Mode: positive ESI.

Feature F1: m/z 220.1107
- MINOR [<10%]: 202.077; 204.081 [C15H10N+]
- INTERMEDIATE [10-40%]: 92.049 [C6H6N+]; 115.054 [C9H7+]; 128.061 [C10H8+•]; 143.072 [C10H9N+•]
- DOMINANT [>40%]: 220.111 [C16H14N+ precursor]
Annotation: Likely N-phenyl-2H-naphthalen-1-imine, C1=Cc2ccccc2C(=Nc2ccccc2)C1 (C16H13N, [M+H]+). (p = 0.72). Eluted at 12.8 min.
Structure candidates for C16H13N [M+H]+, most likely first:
- N-phenyl-2H-naphthalen-1-imine, C1=Cc2ccccc2C(=Nc2ccccc2)C1 0.72
- N-phenyl-1H-naphthalen-2-imine, C1=Cc2ccccc2CC1=Nc1ccccc1 0.06
- other 0.22

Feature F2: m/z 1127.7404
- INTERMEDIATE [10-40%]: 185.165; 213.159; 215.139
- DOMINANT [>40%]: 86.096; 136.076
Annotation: By mass alone: 136.076 C8H10NO+, 86.096 C5H12N+. Commonly read as 136.076 (tyrosine immonium), 86.096 (leucine or isoleucine immonium), though other structures fit. No formula scored well. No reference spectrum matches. Eluted at 8.2 min.

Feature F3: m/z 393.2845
- MINOR [<10%]: 209.128 [C11H17N2O2+]
- INTERMEDIATE [10-40%]: 292.202 [C16H26N3O2+]; 302.185
- DOMINANT [>40%]: 376.259 [C21H34N3O3+]
Annotation: [M+NH4]+ of C21H33N3O3; best candidate, uncertain: CC(C)(C)C(=O)Nc1cc(NC(=O)C(C)(C)C)cc(NC(=O)C(C)(C)C)c1. Likely class: Benzene and substituted derivatives. (p = 0.65). Eluted at 10.4 min.
Structure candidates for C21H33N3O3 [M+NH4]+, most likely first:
- CC(C)(C)C(=O)Nc1cc(NC(=O)C(C)(C)C)cc(NC(=O)C(C)(C)C)c1 0.65
- N-[3,5-bis(2-methylbutanoylamino)phenyl]-2-methylbutanamide, CCC(C)C(=O)Nc1cc(NC(=O)C(C)CC)cc(NC(=O)C(C)CC)c1 0.05
- other 0.30

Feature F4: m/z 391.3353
- MINOR [<10%]: 109.101 [C8H13+]; 123.117 [C9H15+]; 142.078; 169.102 [C13H13+]; 183.117 [C14H15+]
- INTERMEDIATE [10-40%]: 81.070 [C6H9+]; 95.085 [C7H11+]; 159.117 [C12H15+]
- DOMINANT [>40%]: 157.101 [C12H13+]; 391.335 [C29H43+ precursor]
Annotation: Ion formula probably C29H43+. This ion alone may not settle the call. (p = 0.50). Eluted at 17.8 min.

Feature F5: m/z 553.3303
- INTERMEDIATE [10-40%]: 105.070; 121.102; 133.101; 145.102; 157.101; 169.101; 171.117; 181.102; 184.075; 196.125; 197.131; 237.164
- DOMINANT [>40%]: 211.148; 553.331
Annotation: By mass alone: 171.117 C13H15+, 169.101 C13H13+, 157.101 C12H13+, 133.101 C10H13+, 121.102 C9H13+, 105.070 C8H9+. No formula scored well. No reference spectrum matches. Eluted at 16.1 min.

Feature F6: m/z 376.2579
- MINOR [<10%]: 126.055 [C6H8NO2+]
- INTERMEDIATE [10-40%]: 209.128 [C11H17N2O2+]; 218.129 [C12H16N3O+]; 275.176 [C16H23N2O2+]; 292.201 [C16H26N3O2+]; 302.187
- DOMINANT [>40%]: 376.259 [C21H34N3O3+ precursor]
Annotation: [M+H]+ of C21H33N3O3; best candidate, uncertain: CC(C)(C)C(=O)Nc1cc(NC(=O)C(C)(C)C)cc(NC(=O)C(C)(C)C)c1. Likely class: Benzene and substituted derivatives. (p = 0.68). Eluted at 10.3 min.
Structure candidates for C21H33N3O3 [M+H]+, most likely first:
- CC(C)(C)C(=O)Nc1cc(NC(=O)C(C)(C)C)cc(NC(=O)C(C)(C)C)c1 0.68
- other 0.32

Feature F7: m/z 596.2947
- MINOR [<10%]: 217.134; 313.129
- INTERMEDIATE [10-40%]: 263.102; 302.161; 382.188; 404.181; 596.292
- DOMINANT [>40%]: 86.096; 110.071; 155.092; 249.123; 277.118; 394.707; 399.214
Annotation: By mass alone: 155.092 C6H11N4O+, 110.071 C5H8N3+, 86.096 C5H12N+. Commonly read as 110.071 (histidine immonium), 86.096 (leucine or isoleucine immonium), though other structures fit. No formula scored well. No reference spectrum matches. Eluted at 8.0 min.

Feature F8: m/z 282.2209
- MINOR [<10%]: 106.065; 135.100
- INTERMEDIATE [10-40%]: 211.135 [C15H17N+•]
- DOMINANT [>40%]: 134.096 [C9H12N+]; 282.221 [C20H28N+ precursor]
Annotation: [M+H]+ of C20H27N; best candidate, uncertain: N-phenyl-4-(2,4,4-trimethylpentan-2-yl)aniline, CC(C)(C)CC(C)(C)c1ccc(Nc2ccccc2)cc1. Likely class: Benzene and substituted derivatives. (p = 0.58). Eluted at 16.5 min.
Structure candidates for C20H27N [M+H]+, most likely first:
- N-phenyl-4-(2,4,4-trimethylpentan-2-yl)aniline, CC(C)(C)CC(C)(C)c1ccc(Nc2ccccc2)cc1 0.58
- DBDPA, CC(C)(C)c1ccc(Nc2ccc(C(C)(C)C)cc2)cc1 0.10
- 4-(2-methylheptan-2-yl)-N-phenylaniline, CCCCCC(C)(C)c1ccc(Nc2ccccc2)cc1 0.06
- other 0.26

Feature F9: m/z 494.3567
- MINOR [<10%]: 196.072
- INTERMEDIATE [10-40%]: 86.096 [C5H12N+]; 125.000 [C2H6O4P+]
- DOMINANT [>40%]: 104.107 [C5H14NO+]; 184.073 [C5H15NO4P+]; 236.148
Annotation: Tentatively the lipid LPC O-17:1 (C25H52NO6P, [M+H]+). This scan alone may not settle the call. (p = 0.60). Eluted at 13.0 min.

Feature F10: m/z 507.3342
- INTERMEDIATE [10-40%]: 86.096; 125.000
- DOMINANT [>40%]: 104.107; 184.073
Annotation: By mass alone: 104.107 C5H14NO+, 86.096 C5H12N+. Commonly read as 104.107 (choline), though other structures fit. No formula scored well. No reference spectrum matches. Eluted at 14.4 min.

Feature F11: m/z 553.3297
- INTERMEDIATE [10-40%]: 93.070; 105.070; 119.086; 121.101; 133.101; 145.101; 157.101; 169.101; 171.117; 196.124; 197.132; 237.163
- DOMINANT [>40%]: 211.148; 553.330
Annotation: Candidate ion formulas, none certain: C37H45O4+, score 0.84. Assuming C37H45O4+: fragments: 237.163 C18H21+, 211.148 C16H19+, 197.132 C15H17+, 171.117 C13H15+, 169.101 C13H13+, 157.101 C12H13+, 145.101 C11H13+, 133.101 C10H13+, 121.101 C9H13+, 119.086 C9H11+, 105.070 C8H9+, 93.070 C7H9+. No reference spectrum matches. Eluted at 15.3 min.

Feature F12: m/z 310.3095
- MINOR [<10%]: 69.070 [C5H9+]; 81.070 [C6H9+]; 86.060 [C4H8NO+]; 100.076 [C5H10NO+]; 109.101 [C8H13+]; 121.101 [C9H13+]; 135.117 [C10H15+]; 149.132 [C11H17+]; 275.273 [C20H35+]
- INTERMEDIATE [10-40%]: 83.086 [C6H11+]; 95.086 [C7H11+]; 97.101 [C7H13+]; 293.284 [C20H37O+]
- DOMINANT [>40%]: 310.310 [C20H40NO+ precursor]
Annotation: Tentatively the lipid FA 20:1 amide (C20H39NO, [M+H]+). (p = 0.50). Eluted at 17.3 min.

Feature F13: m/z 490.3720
- MINOR [<10%]: 73.028; 86.097
- INTERMEDIATE [10-40%]: 132.102 [C6H14NO2+]
- DOMINANT [>40%]: 104.107 [C5H14NO+]; 490.373 [C26H52NO7+ precursor]
Annotation: [M+H]+ of C26H51NO7; probably LDGCC 16:0, CCCCCCCCCCCCCCCC(=O)OCC(O)COC(OCC[N+](C)(C)C)C(=O)[O-] or a near isomer. (p = 0.84). Eluted at 14.1 min.
Structure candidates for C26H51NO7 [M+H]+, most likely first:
- LDGCC 16:0, CCCCCCCCCCCCCCCC(=O)OCC(O)COC(OCC[N+](C)(C)C)C(=O)[O-] 0.84
- other 0.16

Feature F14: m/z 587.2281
- MINOR [<10%]: 93.070 [C7H9+]; 157.101 [C12H13+]
- INTERMEDIATE [10-40%]: 105.070 [C8H9+]; 107.086 [C8H11+]; 119.086 [C9H11+]; 121.101 [C9H13+]; 133.101 [C10H13+]; 135.117 [C10H15+]; 145.101 [C11H13+]; 147.080 [C10H11O+]; 483.218 [C32H27N4O+]; 511.212 [C33H27N4O2+]; 567.418
- DOMINANT [>40%]: 587.227 [C35H31N4O5+ precursor]
Annotation: Ion formula probably C35H31N4O5+. This scan alone may not settle the call. (p = 0.51). Eluted at 17.0 min.
Structure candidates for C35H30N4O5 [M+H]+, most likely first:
- C=CC1=C(C)c2cc3[nH]c(c(C=CC(=O)O)c3C)c3c4nc(cc5[nH]c(cc1n2)c(C)c5C=C)C(C)=C4C(=O)C3C(=O)OC 0.20
- other 0.80

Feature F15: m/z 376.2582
- MINOR [<10%]: 126.055 [C6H8NO2+]
- INTERMEDIATE [10-40%]: 209.128 [C11H17N2O2+]; 218.129 [C12H16N3O+]; 275.176 [C16H23N2O2+]; 292.201 [C16H26N3O2+]; 302.186 [C17H24N3O2+]
- DOMINANT [>40%]: 376.258 [C21H34N3O3+ precursor]
Annotation: [M+H]+ of C21H33N3O3; best candidate, uncertain: CC(C)(C)C(=O)Nc1cc(NC(=O)C(C)(C)C)cc(NC(=O)C(C)(C)C)c1. Likely class: Benzene and substituted derivatives. (p = 0.68). Eluted at 9.8 min.
Structure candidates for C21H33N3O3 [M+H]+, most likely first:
- CC(C)(C)C(=O)Nc1cc(NC(=O)C(C)(C)C)cc(NC(=O)C(C)(C)C)c1 0.68
- other 0.32

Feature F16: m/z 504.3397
- MINOR [<10%]: 71.072
- INTERMEDIATE [10-40%]: 86.096 [C5H12N+]; 361.273 [C23H37O3+]; 445.269 [C21H43NaO6P+]
- DOMINANT [>40%]: 104.107 [C5H14NO+]; 504.341 [C24H52NNaO6P+ precursor]
Annotation: Tentatively the lipid LPC O-16:0 (C24H52NO6P, [M+Na]+). (p = 0.58). Eluted at 13.2 min.

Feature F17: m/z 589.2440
- MINOR [<10%]: 443.223 [C30H27N4+]; 457.202 [C30H25N4O+]; 460.222; 471.218 [C31H27N4O+]; 487.241; 501.230; 513.231; 533.255 [C33H33N4O3+]
- INTERMEDIATE [10-40%]: 485.233 [C32H29N4O+]; 529.224
- DOMINANT [>40%]: 589.244 [C35H33N4O5+ precursor]
Annotation: Ion formula probably C35H33N4O5+. (p = 0.54). Eluted at 16.6 min.
Structure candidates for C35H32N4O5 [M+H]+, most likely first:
- C=CC1=C(C)c2cc3[nH]c(c(C=CC(=O)O)c3C)c3c4nc(cc5[nH]c(cc1n2)c(C)c5CC)C(C)=C4C(=O)C3C(=O)OC 0.26
- other 0.74

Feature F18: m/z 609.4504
- INTERMEDIATE [10-40%]: 81.070 [C6H9+]; 95.086 [C7H11+]; 105.070 [C8H9+]; 119.086 [C9H11+]; 133.102 [C10H13+]; 147.117 [C11H15+]; 161.132 [C12H17+]; 175.148 [C13H19+]; 184.074; 241.196; 259.206 [C18H27O+]; 607.414
- DOMINANT [>40%]: 333.242 [C21H33O3+]; 609.449 [C39H61O5+ precursor]
Annotation: Ion formula probably C39H61O5+. Eluted at 17.1 min.

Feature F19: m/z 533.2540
- MINOR [<10%]: 433.203; 461.233 [C30H29N4O+]; 471.254 [C32H31N4+]; 473.234; 486.204; 487.250 [C32H31N4O+]; 489.263; 505.259 [C32H33N4O2+]
- INTERMEDIATE [10-40%]: 435.254 [C29H31N4+]; 447.219; 500.221 [C32H28N4O2+•]; 507.276
- DOMINANT [>40%]: 515.244 [C33H31N4O2+]; 533.254 [C33H33N4O3+ precursor]
Annotation: Ion C33H33N4O3+, likely [M+H]+ of C33H32N4O3; structure open. Likely class: Tetrapyrroles and derivatives. This scan alone may not settle the call. (p = 0.72). Eluted at 17.0 min.

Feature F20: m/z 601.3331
- MINOR [<10%]: 71.085 [C5H11+]; 85.101 [C6H13+]
- INTERMEDIATE [10-40%]: 98.984 [H4O4P+]; 155.010 [C3H8O5P+]
- DOMINANT [>40%]: 341.305 [C21H41O3+]
Annotation: Probably LPI 18:0, C27H53O12P, as [M+H]+. (p = 0.78). Eluted at 13.0 min.

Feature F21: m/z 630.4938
- MINOR [<10%]: 93.070 [C7H9+]; 121.102 [C9H13+]
- INTERMEDIATE [10-40%]: 149.096 [C10H13O+]
- DOMINANT [>40%]: 236.149 [C10H22NO5+]; 392.264 [C19H38NO7+]; 630.491 [C35H68NO8+ precursor]
Annotation: Ion formula probably C35H68NO8+. Eluted at 15.6 min.

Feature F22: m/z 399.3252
- MINOR [<10%]: 95.086 [C7H11+]
- INTERMEDIATE [10-40%]: 381.316 [C27H41O+]
- DOMINANT [>40%]: 173.096 [C12H13O+]; 191.107 [C12H15O2+]; 399.326 [C27H43O2+ precursor]
Annotation: Ion C27H43O2+, likely [M+H]+ of C27H42O2; structure open. Likely class: Steroids and steroid derivatives. (p = 0.89). Eluted at 16.9 min.
Structure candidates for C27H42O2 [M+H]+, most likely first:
- CC(C)CCCC(C)C1CCC2C3=C(CCC21C)C1(C)CCC(O)CC1=CC3=O 0.44
- CC1=C(C=CC2=CCCC3(C)C2CCC3C(C)CCCC(C)C)CC(O)CC1=O 0.06
- other 0.50

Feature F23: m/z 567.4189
- INTERMEDIATE [10-40%]: 93.070 [C7H9+]; 105.070 [C8H9+]; 131.085 [C10H11+]; 133.101 [C10H13+]; 143.086 [C11H11+]; 145.101 [C11H13+]; 157.101 [C12H13+]; 173.132 [C13H17+]
- DOMINANT [>40%]: 107.086 [C8H11+]; 119.086 [C9H11+]; 121.101 [C9H13+]; 135.117 [C10H15+]; 147.080 [C10H11O+]; 567.418 [C40H55O2+ precursor]
Annotation: Ion formula probably C40H55O2+. Likely class: Prenol lipids. (p = 0.70). Eluted at 17.0 min.
Structure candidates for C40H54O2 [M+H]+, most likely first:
- Eschscholtzxanthin, CC(C=CC=CC(C)=CC=CC(C)=CC=C1C(C)=CC(O)CC1(C)C)=CC=CC(C)=CC=C1C(C)=CC(O)CC1(C)C 0.21
- CC(C=CC=C(C)C=CC1C(C)=CC=CC1(C)C)=CC=CC=C(C)C=CC=C(C)C(=O)CC1=C(C)CC(O)CC1(C)C (in silico) 0.03
- other 0.76

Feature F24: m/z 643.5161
- MINOR [<10%]: 67.055 [C5H7+]; 91.055; 119.086 [C9H11+]; 132.102 [C6H14NO2+]
- INTERMEDIATE [10-40%]: 81.070 [C6H9+]; 95.085 [C7H11+]; 104.107 [C5H14NO+]; 280.263 [C18H34NO+]; 500.483 [C34H62NO+]; 625.505 [C36H70N2O4P+]; 643.516 [C36H72N2O5P+ precursor]
- DOMINANT [>40%]: 262.253 [C18H32N+]; 518.492 [C34H64NO2+]
Annotation: Ion C36H72N2O5P+, likely [M+H]+ of C36H71N2O5P; structure open. (p = 0.72). Eluted at 16.0 min.
Structure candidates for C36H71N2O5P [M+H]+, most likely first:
- CCCCCCCCCC=CCCC=CC(O)C(COP(=O)(O)CCN)NC(=O)CCCCCCCCCCCCCCC 0.57
- other 0.43

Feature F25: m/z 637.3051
- MINOR [<10%]: 83.049 [C5H7O+]; 133.102; 163.016 [C5H8O4P+]; 175.016; 189.163 [C14H21+]; 295.109 [C15H20O4P+]; 469.118 [C21H27O8P2+]
- INTERMEDIATE [10-40%]: 147.117 [C11H15+]; 239.047 [C11H12O4P+]; 525.181 [C25H35O8P2+]; 581.242 [C29H43O8P2+]
- DOMINANT [>40%]: 337.023 [C11H15O8P2+]; 393.086 [C15H23O8P2+]; 637.304 [C33H51O8P2+ precursor]
Annotation: [M+H]+ of C33H50O8P2; best candidate, uncertain: CC(C)(C)c1ccc(OP2(=O)OCC3(CO2)COP(=O)(Oc2ccc(C(C)(C)C)cc2C(C)(C)C)OC3)c(C(C)(C)C)c1. (p = 0.63). Eluted at 16.5 min.
Structure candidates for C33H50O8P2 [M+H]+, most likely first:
- CC(C)(C)c1ccc(OP2(=O)OCC3(CO2)COP(=O)(Oc2ccc(C(C)(C)C)cc2C(C)(C)C)OC3)c(C(C)(C)C)c1 0.63
- other 0.37

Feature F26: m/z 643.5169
- MINOR [<10%]: 83.086 [C6H11+]; 93.070 [C7H9+]; 97.101 [C7H13+]; 109.101 [C8H13+]; 119.086 [C9H11+]; 133.101 [C10H13+]
- INTERMEDIATE [10-40%]: 81.070 [C6H9+]; 95.086 [C7H11+]; 280.263 [C18H34NO+]; 500.482 [C34H62NO+]; 625.505 [C36H70N2O4P+]; 643.515 [C36H72N2O5P+ precursor]
- DOMINANT [>40%]: 262.252 [C18H32N+]; 518.492 [C34H64NO2+]
Annotation: Ion C36H72N2O5P+, likely [M+H]+ of C36H71N2O5P; structure open. (p = 0.73). Eluted at 17.5 min.
Structure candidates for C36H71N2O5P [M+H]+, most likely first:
- CCCCCCCCCC=CCCC=CC(O)C(COP(=O)(O)CCN)NC(=O)CCCCCCCCCCCCCCC 0.57
- other 0.43

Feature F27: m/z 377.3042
- MINOR [<10%]: 81.070 [C6H9+]
- INTERMEDIATE [10-40%]: 123.080 [C8H11O+]
- DOMINANT [>40%]: 179.143 [C12H19O+]; 377.305 [C24H41O3+ precursor]
Annotation: Ion C24H41O3+, likely [M+H]+ of C24H40O3; structure open. (p = 0.83). Eluted at 15.4 min.
Structure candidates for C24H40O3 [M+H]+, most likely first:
- CCCCCc1oc(C=CCCCCCCCCCCC(=O)O)c(C)c1C (in silico) 0.14
- other 0.86

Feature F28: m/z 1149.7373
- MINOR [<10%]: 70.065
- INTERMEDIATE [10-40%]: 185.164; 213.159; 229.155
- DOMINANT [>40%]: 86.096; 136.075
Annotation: By mass alone: 136.075 C8H10NO+, 86.096 C5H12N+, 70.065 C4H8N+. Commonly read as 136.075 (tyrosine immonium), 86.096 (leucine or isoleucine immonium), though other structures fit. No formula scored well. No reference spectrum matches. Eluted at 8.3 min.

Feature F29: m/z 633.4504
- MINOR [<10%]: 155.072; 184.074; 187.147 [C14H19+]; 239.178 [C18H23+]
- INTERMEDIATE [10-40%]: 95.086 [C7H11+]; 119.086 [C9H11+]; 133.101 [C10H13+]; 145.101 [C11H13+]; 161.132 [C12H17+]; 173.133 [C13H17+]; 201.164 [C15H21+]; 359.257 [C23H35O3+]
- DOMINANT [>40%]: 331.226 [C21H31O3+]; 633.450 [C41H61O5+ precursor]
Annotation: Ion formula probably C41H61O5+. Eluted at 17.4 min.

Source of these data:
Organism: Orbicella faveolata
Mass spectrometer: impact II
Preparation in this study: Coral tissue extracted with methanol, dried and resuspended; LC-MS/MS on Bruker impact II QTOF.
Material: coral tissue extract
Treatment: amoxicillin
Setting: ECA
Time: Summer
Title: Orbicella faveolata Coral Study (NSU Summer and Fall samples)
